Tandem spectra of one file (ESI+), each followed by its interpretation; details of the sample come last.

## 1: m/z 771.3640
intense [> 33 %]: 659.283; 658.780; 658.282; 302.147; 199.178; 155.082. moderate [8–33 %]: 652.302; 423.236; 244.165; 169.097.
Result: No formula scored well. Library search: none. Retention time: 287 s.

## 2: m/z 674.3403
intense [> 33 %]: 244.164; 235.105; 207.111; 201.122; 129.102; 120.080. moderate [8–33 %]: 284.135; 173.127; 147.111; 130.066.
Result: Fragments with one fitting formula: 130.066 C9H8N+, 120.080 C8H10N+. Possible markers: 130.066 (indole methylene), 120.080 (phenylalanine immonium). No formula scored well. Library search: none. Retention time: 288 s.

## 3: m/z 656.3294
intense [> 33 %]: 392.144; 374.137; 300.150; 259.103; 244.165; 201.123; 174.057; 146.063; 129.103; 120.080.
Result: Fragments with one fitting formula: 120.080 C8H10N+. Possible markers: 120.080 (phenylalanine immonium). No formula scored well. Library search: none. Retention time: 294 s.

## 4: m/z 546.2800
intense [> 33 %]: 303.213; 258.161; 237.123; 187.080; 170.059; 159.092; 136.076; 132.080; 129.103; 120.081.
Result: Fragments with one fitting formula: 120.081 C8H10N+. Possible markers: 120.081 (phenylalanine immonium). No formula scored well. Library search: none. Retention time: 296 s.

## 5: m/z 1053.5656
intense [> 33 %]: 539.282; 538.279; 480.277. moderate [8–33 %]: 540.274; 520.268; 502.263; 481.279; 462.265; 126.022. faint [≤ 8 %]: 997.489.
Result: The ion is C52H90N2NaO14S2+. Some main peaks are unassigned, so the spectrum may be mixed. Retention time: 304 s.

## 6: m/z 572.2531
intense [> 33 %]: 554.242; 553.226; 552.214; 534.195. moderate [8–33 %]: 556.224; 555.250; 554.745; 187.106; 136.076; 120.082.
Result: Neutral losses: H2O to 554.242. Fragments with one fitting formula: 120.082 C8H10N+. Possible markers: 120.082 (phenylalanine immonium). No formula scored well. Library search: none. Retention time: 308 s.

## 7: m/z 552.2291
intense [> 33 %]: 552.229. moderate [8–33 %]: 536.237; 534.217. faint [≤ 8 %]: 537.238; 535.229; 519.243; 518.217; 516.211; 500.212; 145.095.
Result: Neutral losses: H2O to 534.217, 2 H2O to 516.211. No formula scored well. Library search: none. Retention time: 313 s.

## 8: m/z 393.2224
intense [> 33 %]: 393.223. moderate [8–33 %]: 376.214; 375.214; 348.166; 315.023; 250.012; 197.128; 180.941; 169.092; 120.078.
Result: Neutral losses: H2O to 375.214. Tentative composition C20H34NaO6+. This scan alone may not settle the call. Retention time: 318 s.

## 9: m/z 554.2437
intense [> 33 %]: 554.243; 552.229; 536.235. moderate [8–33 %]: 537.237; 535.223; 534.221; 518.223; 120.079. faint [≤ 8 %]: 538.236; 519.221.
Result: Neutral losses: H2O to 536.235, 2 H2O to 518.223. Candidate ion formulas, none certain: C36H32N3O3+, score 0.10. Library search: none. Retention time: 321 s.

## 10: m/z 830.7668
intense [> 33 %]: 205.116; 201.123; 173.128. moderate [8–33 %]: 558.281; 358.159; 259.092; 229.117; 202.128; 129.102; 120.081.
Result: Fragments with one fitting formula: 120.081 C8H10N+. No formula scored well. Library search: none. Retention time: 326 s.

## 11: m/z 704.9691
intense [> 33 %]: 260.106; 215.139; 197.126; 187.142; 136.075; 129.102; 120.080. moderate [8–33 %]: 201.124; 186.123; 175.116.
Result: Fragments with one fitting formula: 120.080 C8H10N+. Possible markers: 120.080 (phenylalanine immonium). No formula scored well. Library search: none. Retention time: 329 s.

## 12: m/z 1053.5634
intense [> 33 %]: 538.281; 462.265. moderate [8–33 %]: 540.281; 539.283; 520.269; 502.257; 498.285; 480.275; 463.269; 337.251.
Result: The ion is C52H90N2NaO14S2+. Some main peaks are unassigned, so the spectrum may be mixed. Retention time: 337 s.

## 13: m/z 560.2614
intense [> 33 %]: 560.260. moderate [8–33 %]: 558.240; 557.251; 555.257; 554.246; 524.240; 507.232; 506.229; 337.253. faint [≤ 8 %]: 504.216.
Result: Neutral losses: 2 H2O to 524.240, 3 H2O to 506.229. No formula scored well. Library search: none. Retention time: 345 s.

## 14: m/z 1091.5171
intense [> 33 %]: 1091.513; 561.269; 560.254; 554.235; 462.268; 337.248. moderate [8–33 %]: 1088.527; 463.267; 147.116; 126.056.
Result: Fragments with one fitting formula: 126.056 C6H8NO2+. No formula scored well. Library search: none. Retention time: 349 s.

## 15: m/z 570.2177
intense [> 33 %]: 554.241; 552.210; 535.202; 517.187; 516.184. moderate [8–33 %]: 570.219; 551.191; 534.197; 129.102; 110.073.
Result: Neutral losses: H2O to 552.210, 2 H2O to 534.197, 3 H2O to 516.184. No formula scored well. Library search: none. Retention time: 353 s.

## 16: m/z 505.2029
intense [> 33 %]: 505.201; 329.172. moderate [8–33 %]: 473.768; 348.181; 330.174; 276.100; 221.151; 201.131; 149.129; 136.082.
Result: Neutral losses: C6H8O6 to 329.172. Tentative composition C24H34NaO10+. This scan alone may not settle the call. Retention time: 356 s.

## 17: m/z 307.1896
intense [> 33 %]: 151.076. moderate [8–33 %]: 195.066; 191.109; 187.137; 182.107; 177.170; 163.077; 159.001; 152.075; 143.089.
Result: Main product ions: 195.066 C10H11O4+, 151.076 C9H11O2+. Tentative composition C18H27O4+. Some main peaks are unassigned, so the spectrum may be mixed. Retention time: 357 s.

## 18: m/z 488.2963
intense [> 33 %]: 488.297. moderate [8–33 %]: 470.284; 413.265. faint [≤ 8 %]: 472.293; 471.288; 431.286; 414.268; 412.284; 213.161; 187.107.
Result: Neutral losses: H2O to 470.284, C2H5NO2 to 413.265. Likely glycocholic acid, CC(CCC(=O)NCC(=O)O)C1CCC2C3C(O)CC4CC(O)CCC4(C)C3CC(O)C12C or a close isomer (C26H43NO6, [M+Na]+). Retention time: 371 s.

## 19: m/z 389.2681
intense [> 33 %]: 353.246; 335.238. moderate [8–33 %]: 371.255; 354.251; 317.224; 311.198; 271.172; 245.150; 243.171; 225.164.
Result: Neutral losses: 2 H2O to 353.246, 3 H2O to 335.238. Fragment formulas: 371.255 C24H35O3+, 353.246 C24H33O2+, 335.238 C24H31O+. Tentatively 7-Ketodeoxycholic acid, CC(CCC(=O)O)C1CCC2C3C(=O)CC4CC(O)CCC4(C)C3CC(O)C12C (C24H38O5, [M+H-H2O]+). Retention time: 378 s.

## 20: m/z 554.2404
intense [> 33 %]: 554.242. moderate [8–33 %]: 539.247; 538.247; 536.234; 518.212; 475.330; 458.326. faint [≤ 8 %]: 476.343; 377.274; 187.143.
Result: Neutral losses: H2O to 536.234. No formula scored well. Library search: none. Retention time: 391 s.

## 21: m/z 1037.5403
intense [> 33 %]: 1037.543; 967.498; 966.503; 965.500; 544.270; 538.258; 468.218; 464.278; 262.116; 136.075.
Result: No formula scored well. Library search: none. Retention time: 393 s.

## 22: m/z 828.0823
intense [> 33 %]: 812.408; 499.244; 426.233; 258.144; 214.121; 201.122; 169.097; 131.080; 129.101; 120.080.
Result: Fragments with one fitting formula: 131.080 C5H11N2O2+, 120.080 C8H10N+. Possible markers: 120.080 (phenylalanine immonium). No formula scored well. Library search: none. Retention time: 394 s.

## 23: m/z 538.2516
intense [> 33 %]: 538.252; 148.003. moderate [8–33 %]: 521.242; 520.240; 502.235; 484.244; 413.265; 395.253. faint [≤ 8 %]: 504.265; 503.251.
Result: Neutral losses: H2O to 520.240, H2S to 504.265. No formula scored well. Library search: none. Retention time: 399 s.

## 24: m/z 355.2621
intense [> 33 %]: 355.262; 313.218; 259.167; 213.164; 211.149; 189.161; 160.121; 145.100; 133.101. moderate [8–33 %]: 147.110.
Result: Tentative composition C24H35O2+. Retention time: 407 s.

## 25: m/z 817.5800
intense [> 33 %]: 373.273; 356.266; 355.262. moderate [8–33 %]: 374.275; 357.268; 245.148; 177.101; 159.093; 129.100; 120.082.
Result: No formula scored well. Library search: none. Retention time: 412 s.

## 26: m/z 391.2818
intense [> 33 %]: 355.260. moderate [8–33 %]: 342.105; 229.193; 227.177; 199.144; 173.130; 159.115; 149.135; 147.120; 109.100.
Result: Neutral losses: 2 H2O to 355.260. The ion is C24H39O4+. This scan alone may not settle the call. Some main peaks are unassigned, so the spectrum may be mixed. Retention time: 413 s.

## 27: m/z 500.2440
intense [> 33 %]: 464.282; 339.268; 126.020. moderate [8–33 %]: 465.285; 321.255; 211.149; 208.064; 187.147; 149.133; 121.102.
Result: Fragments with one fitting formula: 149.133 C11H17+, 121.102 C9H13+. No formula scored well. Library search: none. Retention time: 421 s.

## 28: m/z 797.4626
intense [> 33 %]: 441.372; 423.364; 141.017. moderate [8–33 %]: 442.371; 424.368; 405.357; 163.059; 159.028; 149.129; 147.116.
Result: Assigned ions: 441.372 C30H49O2+, 423.364 C30H47O+, 405.357 C23H49O5+, 159.028 C6H7O5+, 147.116 C11H15+, 141.017 C6H5O4+. Tentative composition C42H69O14+. Retention time: 426 s.
Chance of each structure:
Soyasaponin III, CC1(C)CC(O)C2(C)CCC3(C)C(=CCC4C5(C)CCC(OC6OC(C(=O)O)C(O)C(O)C6OC6OC(CO)C(O)C(O)C6O)C(C)(CO)C5CCC43C)C2C1 as [M+H]+, p=23%
CC(CCC(OC1OC(COC2OC(C(=O)O)C(O)C(O)C2O)C(O)C(O)C1O)C(C)(C)O)C1CCC2(C)C3CC=C4C(CCC(O)C4(C)C)C3(C)C(O)CC12C as [M+H-H2O]+ (in silico), p=4%
something else, p=73%

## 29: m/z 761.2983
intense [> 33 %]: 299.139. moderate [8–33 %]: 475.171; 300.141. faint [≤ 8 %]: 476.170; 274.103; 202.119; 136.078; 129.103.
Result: [M+H]+ of C39H44N4O12; a weak lead is Bilirubin glucuronide, C=CC1=C(C)C(=Cc2[nH]c(Cc3[nH]c(C=C4NC(=O)C(C)=C4C=C)c(C)c3CCC(=O)O)c(CCC(=O)OC3OC(C(=O)O)C(O)C(O)C3O)c2C)NC1=O or something close to it. Class: Tetrapyrroles and derivatives. Retention time: 434 s.
Chance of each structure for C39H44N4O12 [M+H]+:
Bilirubin glucuronide, C=CC1=C(C)C(=Cc2[nH]c(Cc3[nH]c(C=C4NC(=O)C(C)=C4C=C)c(C)c3CCC(=O)O)c(CCC(=O)OC3OC(C(=O)O)C(O)C(O)C3O)c2C)NC1=O, p=22%
mono(glucosyluronic acid)bilirubin, C=CC1=C(C)C(=Cc2[nH]c(Cc3[nH]c(C=C4NC(=O)C(C)=C4C=C)c(C)c3CCC(=O)OC3OC(C(=O)O)C(O)C(O)C3O)c(CCC(=O)O)c2C)NC1=O, p=21%
C=CC1=C(C)C(=Cc2[nH]c(Cc3[nH]c(C=C4NC(=O)C(C)=C4C=C)c(C)c3CCC(=O)O)c(CCC(=O)OC3C(O)C(O)OC(C(=O)O)C3O)c2C)NC1=O, p=3%
C=CC1=C(C)C(=Cc2[nH]c(Cc3[nH]c(C=C4NC(=O)C(C)=C4C=C)c(C)c3CCC(=O)O)c(CCC(=O)OC3C(O)OC(C(=O)O)C(O)C3O)c2C)NC1=O, p=3%
something else, p=51%

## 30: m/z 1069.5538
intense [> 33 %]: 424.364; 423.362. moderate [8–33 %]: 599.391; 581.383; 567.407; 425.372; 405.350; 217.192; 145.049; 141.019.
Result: Main product ions: 423.362 C30H47O+, 405.350 C30H45+, 145.049 C6H9O4+. [M+H]+ of C54H84O21; a weak lead is Soyasaponin bg, CC1=C(O)C(=O)CC(OC2CC(C)(C)CC3C4=CCC5C6(C)CCC(OC7OC(C(=O)O)C(O)C(O)C7OC7OC(CO)C(O)C(O)C7OC7OC(C)C(O)C(O)C7O)C(C)(CO)C6CCC5(C)C4(C)CCC23C)O1 or something close to it. Retention time: 436 s.
Chance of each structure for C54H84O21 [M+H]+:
Soyasaponin bg, CC1=C(O)C(=O)CC(OC2CC(C)(C)CC3C4=CCC5C6(C)CCC(OC7OC(C(=O)O)C(O)C(O)C7OC7OC(CO)C(O)C(O)C7OC7OC(C)C(O)C(O)C7O)C(C)(CO)C6CCC5(C)C4(C)CCC23C)O1, p=68%
something else, p=32%

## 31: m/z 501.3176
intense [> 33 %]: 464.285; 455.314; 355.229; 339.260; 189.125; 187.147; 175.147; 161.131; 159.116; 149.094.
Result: Neutral losses: CH2O2 to 455.314. Tentative composition C30H45O6+. Retention time: 442 s.

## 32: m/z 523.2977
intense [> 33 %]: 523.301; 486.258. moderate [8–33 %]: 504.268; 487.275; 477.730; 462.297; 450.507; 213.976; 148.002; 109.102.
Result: Neutral losses: 2 H2O to 487.275. Tentative composition C30H44NaO6+. This ion alone may not settle the call. Some main peaks are unassigned, so the spectrum may be mixed. Retention time: 443 s.

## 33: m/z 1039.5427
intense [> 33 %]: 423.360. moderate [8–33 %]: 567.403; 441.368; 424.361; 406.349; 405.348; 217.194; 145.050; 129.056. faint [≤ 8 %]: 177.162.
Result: Likely 3-Rha(1-2)Ara(1-2)GluA-22-DDMP Soyasaponenol B (NMR), CC1=C(O)C(=O)CC(OC2CC(C)(C)CC3C4=CCC5C6(C)CCC(OC7OC(C(=O)O)C(O)C(O)C7OC7OCC(O)C(O)C7OC7OC(C)C(O)C(O)C7O)C(C)(CO)C6CCC5(C)C4(C)CCC23C)O1 or a close isomer (C53H82O20, [M+H]+). This scan alone may not settle the call. Retention time: 445 s.
Chance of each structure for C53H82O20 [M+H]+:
3-Rha(1-2)Ara(1-2)GluA-22-DDMP Soyasaponenol B (NMR), CC1=C(O)C(=O)CC(OC2CC(C)(C)CC3C4=CCC5C6(C)CCC(OC7OC(C(=O)O)C(O)C(O)C7OC7OCC(O)C(O)C7OC7OC(C)C(O)C(O)C7O)C(C)(CO)C6CCC5(C)C4(C)CCC23C)O1, p=38%
something else, p=62%

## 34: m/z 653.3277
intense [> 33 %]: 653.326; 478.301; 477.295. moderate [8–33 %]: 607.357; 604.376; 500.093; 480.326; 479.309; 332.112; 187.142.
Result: Neutral losses: C6H8O6 to 477.295. Tentative composition C35H50NaO10+. Retention time: 446 s.

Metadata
Species: Mus musculus
MS platform: maXis
Preparation in this study: Aqueous and organic extraction fractions; LC-MS on a Bruker maXis QTOF.
Extract: aqueous
Study: Mouse dataset
Repository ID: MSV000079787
